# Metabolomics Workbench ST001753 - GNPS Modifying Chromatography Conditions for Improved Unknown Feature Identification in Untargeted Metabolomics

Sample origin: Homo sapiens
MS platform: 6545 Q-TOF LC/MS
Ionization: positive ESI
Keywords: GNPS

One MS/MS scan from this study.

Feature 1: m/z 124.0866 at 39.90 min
strong (>30%): 42.0350 [C2H4N+ loss of C4H6N2] 124.0873 [precursor]
medium (5-30%): 54.0342 [C3H4N+ loss of C3H6N2] 83.0602 [C4H7N2+ loss of C2H3N]
Annotation: [M+H]+ of C6H9N3, probably 3,3'-Iminobispropanenitrile, N#CCCNCCC#N. Estimated probability 0.71.
Ranked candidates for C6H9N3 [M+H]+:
- 3,3'-Iminobispropanenitrile, N#CCCNCCC#N (71%)
- 2,5-dimethylpyrimidin-4-amine, Cc1ncc(C)c(N)n1 (6%)
- N-methyl-1-(5-methyl-1H-pyrazol-4-yl)methanimine, CN=Cc1cn[nH]c1C (5%)
- other (18%)
